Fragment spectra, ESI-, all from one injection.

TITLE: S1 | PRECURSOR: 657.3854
1. 657.3851		100 C34H57O12- (precursor)
2. 496.3347		4
3. 495.3326		27 C28H47O7-
4. 494.3250		3
5. 477.3223		4 C28H45O6-
6. 449.3267		16 C27H45O5-
7. 434.3020		4
8. 329.2332		6 C18H33O5-
9. 301.1188		7
10. 257.1289		5
11. 211.1337		3 C12H19O3-
12. 191.0560		6 C7H11O6-
13. 165.0919		15 C10H13O2-
14. 164.0843		4 C10H12O2-•
15. 162.0682		3
16. 150.0687		4 C9H10O2-•
17. 149.0607		8 C9H9O2-
18. 138.0196		5
19. 136.0530		35 C8H8O2-•
20. 135.0455		3 C8H7O2-
21. 96.9601		3
22. 61.9883		3
-> C34H57O12-; most likely C34H58O12 as [M-H]-. No structure assigned. Confidence 0.75. CE 27.5.

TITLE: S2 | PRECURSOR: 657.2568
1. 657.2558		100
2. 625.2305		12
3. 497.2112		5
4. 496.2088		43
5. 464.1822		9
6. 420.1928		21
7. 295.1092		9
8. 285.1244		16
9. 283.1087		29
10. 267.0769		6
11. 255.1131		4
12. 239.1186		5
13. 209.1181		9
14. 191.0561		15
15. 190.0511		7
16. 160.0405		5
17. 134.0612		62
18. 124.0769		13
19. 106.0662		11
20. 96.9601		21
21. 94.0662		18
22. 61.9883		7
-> Losses from the precursor: CH4O to 625.2305. Small ions: 124.0769 C7H10NO-, 106.0662 C7H8N-, 94.0662 C6H8N-. CE 27.5.

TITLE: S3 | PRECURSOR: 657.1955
1. 657.1925		9 C30H38ClO14- (precursor)
2. 495.3179		9
3. 494.3165		14
4. 493.3157		8
5. 237.0766		100 C12H13O5-
6. 211.1337		9 C12H19O3-
7. 209.1184		9 C12H17O3-
8. 191.0561		35 C7H11O6-
9. 173.0452		9 C7H9O5-
10. 165.0916		11 C10H13O2-
11. 161.0238		11 C9H5O3-
12. 150.0687		9
13. 137.0564		9
14. 137.0240		8 C7H5O3-
15. 136.0530		26 C8H8O2-•
16. 135.0452		8 C8H7O2-
17. 133.0292		8 C8H5O2-
18. 96.9601		26
19. 85.0294		12 C4H5O2-
20. 71.0137		9 C3H3O2-
21. 61.9884		23
22. 59.0138		14 C2H3O2-
-> Ion formula probably C30H38ClO14-. Confidence 0.59. CE 27.5.

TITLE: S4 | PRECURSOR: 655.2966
1. 612.3101		15
2. 611.3066		100 C31H47O12- (CO2 lost)
3. 285.1853		2
4. 205.0713		5 C8H13O6-
5. 163.0614		2
6. 143.0350		7 C6H7O4-
7. 131.0350		7 C5H7O4-
8. 119.0350		3
9. 115.0401		5 C5H7O3-
10. 113.0245		5 C5H5O3-
11. 103.0400		3
12. 101.0244		9 C4H5O3-
13. 89.0244		6 C3H5O3-
14. 87.0450		3
15. 87.0087		7 C3H3O3-
16. 85.0295		6 C4H5O2-
17. 73.0294		8 C3H5O2-
18. 71.0138		12 C3H3O2-
19. 59.0138		18 C2H3O2-
-> Ion formula probably C32H47O14-. Confidence 0.61. CE 27.5.

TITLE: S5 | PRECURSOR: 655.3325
1. 655.3328		100 C33H51O13- (precursor)
2. 637.3203		4
3. 487.3413		3
4. 449.2039		7 C20H33O11-
5. 225.1130		4 C12H17O4-
6. 223.1336		26 C13H19O3-
7. 213.1131		11 C11H17O4-
8. 211.1338		6 C12H19O3-
9. 209.1178		15 C12H17O3-
10. 207.1024		4 C12H15O3-
11. 205.1226		7
12. 195.1390		7 C12H19O2-
13. 191.0556		3 C7H11O6-
14. 169.1232		66 C10H17O2-
15. 151.1129		13 C10H15O-
16. 135.0453		3 C8H7O2-
17. 101.0242		4 C4H5O3-
18. 97.0658		5 C6H9O-
19. 89.0244		3 C3H5O3-
20. 71.0138		5 C3H3O2-
21. 61.9882		4
22. 59.0137		9 C2H3O2-
-> A weak lead: MGDG 24:5;O3, C33H52O13, [M-H]-. Confidence 0.71. CE 27.5.

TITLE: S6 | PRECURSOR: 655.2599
1. 655.2602		63 C31H43O15- (precursor)
2. 463.1036		7
3. 341.0663		3
4. 191.0559		28 C7H11O6-
5. 179.0345		3
6. 173.0455		2
7. 161.0242		3
8. 154.0229		3
9. 153.0192		100 C7H5O4-
10. 137.0244		3
11. 135.0451		5 C8H7O2-
12. 125.0244		4
13. 109.0294		63 C6H5O2-
14. 96.9601		8
15. 93.0345		3
16. 91.0188		3
17. 89.0245		2
18. 85.0295		4
19. 71.0138		3
20. 59.0138		3
-> Ion formula probably C31H43O15-. Confidence 0.57. CE 27.5.

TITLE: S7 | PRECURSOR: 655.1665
1. 368.1068		3
2. 367.1028		36
3. 193.0502		6 C10H9O4-
4. 192.0595		3
5. 191.0559		100 C7H11O6-
6. 173.0454		16 C7H9O5-
7. 134.0373		9
8. 111.0451		4 C6H7O2-
9. 93.0345		25 C6H5O-
10. 87.0086		6 C3H3O3-
11. 85.0295		5 C4H5O2-
12. 67.0189		4
-> Ion formula probably C32H31O15-. Confidence 0.60. CE 27.5.

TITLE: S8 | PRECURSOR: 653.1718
1. 353.0874		18 C16H17O9-
2. 299.0768		17 C13H15O8-
3. 192.0593		4
4. 191.0559		100 C7H11O6-
5. 179.0346		3
6. 173.0452		4 C7H9O5-
7. 153.0194		4 C7H5O4-
8. 152.0113		12 C7H4O4-•
9. 135.0450		3
10. 109.0295		3
11. 108.0216		17 C6H4O2-•
12. 93.0345		3
13. 85.0294		5 C4H5O2-
-> C29H33O17-; most likely C29H34O17 as [M-H]-. No structure assigned. Confidence 0.72. CE 27.5.

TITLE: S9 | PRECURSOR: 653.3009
1. 653.3005		62 C33H51O9P2- (precursor)
2. 447.1343		5 C19H29O8P2-
3. 355.1669		2
4. 285.1266		4 C14H22O4P-
5. 205.1597		3
6. 149.0013		5 C4H6O4P-
7. 78.9590		100 O3P-
-> Ion formula probably C33H51O9P2-. Confidence 0.64. CE 27.5.

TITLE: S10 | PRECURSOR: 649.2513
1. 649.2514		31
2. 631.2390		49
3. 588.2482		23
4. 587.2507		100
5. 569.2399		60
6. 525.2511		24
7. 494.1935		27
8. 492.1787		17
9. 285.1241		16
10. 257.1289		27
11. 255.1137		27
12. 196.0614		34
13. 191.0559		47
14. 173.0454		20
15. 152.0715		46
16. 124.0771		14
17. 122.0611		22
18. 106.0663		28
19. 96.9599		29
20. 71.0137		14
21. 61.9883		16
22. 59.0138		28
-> Small ions: 152.0715 C8H10NO2-, 124.0771 C7H10NO-, 122.0611 C7H8NO-, 106.0663 C7H8N-, 71.0137 C3H3O2-, 59.0138 C2H3O2-. CE 27.5.

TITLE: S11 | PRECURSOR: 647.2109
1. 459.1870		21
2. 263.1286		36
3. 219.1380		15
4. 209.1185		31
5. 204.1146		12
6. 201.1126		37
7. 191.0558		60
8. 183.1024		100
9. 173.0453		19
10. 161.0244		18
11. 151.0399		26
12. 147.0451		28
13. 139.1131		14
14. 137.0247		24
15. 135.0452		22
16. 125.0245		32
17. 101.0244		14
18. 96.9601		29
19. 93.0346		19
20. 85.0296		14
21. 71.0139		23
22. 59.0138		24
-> Small ions: 151.0399 C8H7O3-, 139.1131 C9H15O-, 125.0245 C6H5O3-, 101.0244 C4H5O3-, 93.0346 C6H5O-, 85.0296 C4H5O2-, 71.0139 C3H3O2-, 59.0138 C2H3O2-. CE 27.5.

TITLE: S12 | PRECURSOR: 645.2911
1. 645.2913		9 C34H45O12- (precursor)
2. 483.2599		4
3. 353.0873		16 C16H17O9-
4. 309.2069		7 C18H29O4-
5. 192.0593		3
6. 191.0559		100 C7H11O6-
7. 179.0348		6 C9H7O4-
8. 173.0451		3
9. 161.0243		17 C9H5O3-
10. 135.0452		13 C8H7O2-
11. 133.0295		4
12. 93.0345		3
13. 85.0294		6 C4H5O2-
-> Ion formula probably C34H45O12-. Confidence 0.51. CE 27.5.

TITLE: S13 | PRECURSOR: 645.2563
1. 343.1295		5 C18H19N2O5-
2. 335.2229		2
3. 302.1222		6
4. 301.1190		100 C16H17N2O4-
5. 258.1327		5
6. 257.1292		77 C15H17N2O2-
7. 242.1058		15 C14H14N2O2-•
8. 241.0980		8 C14H13N2O2-
9. 230.1186		4
10. 229.0978		5 C13H13N2O2-
11. 214.1235		10 C14H16NO-
12. 203.0583		2
13. 191.0560		3
14. 171.1174		2
15. 136.0767		10 C8H10NO-
16. 122.0612		6 C7H8NO-
17. 121.0535		2
18. 96.9600		10
19. 59.0138		6 C2H3O2-
-> C34H37N4O9-; most likely C34H38N4O9 as [M-H]-. No structure assigned. Confidence 0.85. CE 27.5.

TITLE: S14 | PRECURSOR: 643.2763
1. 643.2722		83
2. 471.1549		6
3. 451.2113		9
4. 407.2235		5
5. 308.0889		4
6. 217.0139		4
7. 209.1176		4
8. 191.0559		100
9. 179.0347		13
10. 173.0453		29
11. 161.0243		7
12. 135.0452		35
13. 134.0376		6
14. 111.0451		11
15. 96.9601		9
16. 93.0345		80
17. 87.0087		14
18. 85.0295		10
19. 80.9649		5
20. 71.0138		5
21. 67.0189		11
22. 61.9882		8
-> Small ions: 111.0451 C6H7O2-, 93.0345 C6H5O-, 87.0087 C3H3O3-, 85.0295 C4H5O2-, 71.0138 C3H3O2-, 67.0189 C4H3O-. CE 27.5.

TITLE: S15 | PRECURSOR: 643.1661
1. 643.1660		100 C31H31O15- (precursor)
2. 469.1086		9
3. 451.1028		20 C24H19O9-
4. 329.0670		9 C17H13O7-
5. 289.0716		78 C15H13O6-
6. 245.0816		18 C14H13O4-
7. 203.0713		11 C12H11O3-
8. 191.0559		61 C7H11O6-
9. 179.0349		14 C9H7O4-
10. 177.0193		9 C9H5O4-
11. 173.0457		10 C7H9O5-
12. 161.0245		10 C9H5O3-
13. 151.0401		11 C8H7O3-
14. 137.0242		27 C7H5O3-
15. 135.0453		23 C8H7O2-
16. 125.0244		18 C6H5O3-
17. 123.0452		12 C7H7O2-
18. 109.0296		23 C6H5O2-
19. 96.9600		9
20. 93.0345		25 C6H5O-
21. 85.0294		8 C4H5O2-
22. 61.9883		10
-> Ion formula probably C31H31O15-. Confidence 0.83. CE 27.5.

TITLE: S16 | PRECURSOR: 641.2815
1. 641.2821		18 C31H45O14- (precursor)
2. 450.0924		2
3. 449.0872		17
4. 297.0401		4 C16H9O6-
5. 284.0323		2
6. 191.0560		16 C7H11O6-
7. 189.0191		2
8. 177.0191		2
9. 161.0240		2
10. 138.0278		3
11. 137.0244		100 C7H5O3-
12. 109.0295		2
13. 93.0345		36 C6H5O-
14. 85.0295		3
15. 61.9883		11
-> Ion formula probably C31H45O14-. Confidence 0.61. CE 27.5.

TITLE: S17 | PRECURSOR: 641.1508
1. 641.1511		25 C31H29O15- (precursor)
2. 332.0488		4
3. 331.0455		54 C16H11O8-
4. 313.0347		8
5. 302.0388		6
6. 301.0350		100 C15H9O7-
7. 285.0398		7
8. 273.0400		12
9. 272.0319		12
10. 271.0244		21
11. 259.0238		13
12. 258.0165		41
13. 209.1180		3
14. 191.0558		8 C7H11O6-
15. 161.0242		5 C9H5O3-
16. 151.0034		3
17. 125.0243		8 C6H5O3-
18. 109.0293		3
19. 96.9600		3
20. 80.9652		3
21. 71.0138		2
22. 61.9883		8
-> C31H29O15-; most likely C31H30O15 as [M-H]-. No structure assigned. Class: Benzopyrans. Confidence 0.78. CE 27.5.

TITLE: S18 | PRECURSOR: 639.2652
1. 639.2650		71 C31H43O14- (precursor)
2. 154.0225		3
3. 153.0192		100 C7H5O4-
4. 109.0294		66 C6H5O2-
5. 91.0188		2
-> Ion formula probably C31H43O14-. Class: Prenol lipids. Confidence 0.80. CE 27.5.

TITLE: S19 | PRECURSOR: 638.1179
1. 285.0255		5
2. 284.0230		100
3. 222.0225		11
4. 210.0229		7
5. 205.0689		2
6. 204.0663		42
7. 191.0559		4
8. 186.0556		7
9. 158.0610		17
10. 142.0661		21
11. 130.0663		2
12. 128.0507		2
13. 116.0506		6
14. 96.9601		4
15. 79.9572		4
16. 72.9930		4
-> Small ions: 158.0610 C10H8NO-, 142.0661 C10H8N-, 116.0506 C8H6N-. CE 27.5.

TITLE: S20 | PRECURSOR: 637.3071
1. 462.2084		6
2. 461.2029		24 C21H33O11-
3. 253.0928		27 C9H17O8-
4. 225.1130		57 C12H17O4-
5. 209.1180		5 C12H17O3-
6. 207.1024		100 C12H15O3-
7. 201.1132		6 C10H17O4-
8. 199.0973		5 C10H15O4-
9. 181.1232		6 C11H17O2-
10. 171.1025		10 C9H15O3-
11. 163.1127		20 C11H15O-
12. 161.0457		6 C6H9O5-
13. 135.0814		5 C9H11O-
14. 113.0245		5 C5H5O3-
15. 109.0658		35 C7H9O-
16. 101.0245		9 C4H5O3-
17. 97.0297		7 C5H5O2-
18. 89.0244		9 C3H5O3-
19. 83.0502		5 C5H7O-
20. 71.0138		61 C3H3O2-
21. 61.9882		7
22. 59.0137		31 C2H3O2-
-> C29H49O15-; most likely C29H50O15 as [M-H]-. No structure assigned. Confidence 0.81. CE 27.5.

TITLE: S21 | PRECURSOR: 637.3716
1. 637.3723		62 C31H58O11P- (precursor)
2. 399.1420		3
3. 381.1317		4
4. 307.0947		4
5. 256.2365		8
6. 255.2327		100 C16H31O2-
7. 171.1026		47 C9H15O3-
8. 171.0061		3
9. 152.9959		15 C3H6O5P-
10. 96.9697		2
11. 78.9590		19 O3P-
-> Ion formula probably C31H58O11P-. CE 27.5.

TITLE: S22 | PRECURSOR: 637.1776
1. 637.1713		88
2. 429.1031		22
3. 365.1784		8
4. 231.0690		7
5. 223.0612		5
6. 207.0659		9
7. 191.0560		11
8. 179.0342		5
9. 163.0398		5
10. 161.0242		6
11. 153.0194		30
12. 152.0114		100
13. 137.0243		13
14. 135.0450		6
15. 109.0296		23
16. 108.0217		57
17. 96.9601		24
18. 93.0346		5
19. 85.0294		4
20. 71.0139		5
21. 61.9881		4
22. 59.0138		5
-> Small ions: 137.0243 C7H5O3-, 109.0296 C6H5O2-. CE 27.5.

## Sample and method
Species named by the depositors: Coffea arabica
Acquired on: Q Exactive
Title: Reference metabolome of Coffea arabica, several tissues, redundant spectra removed
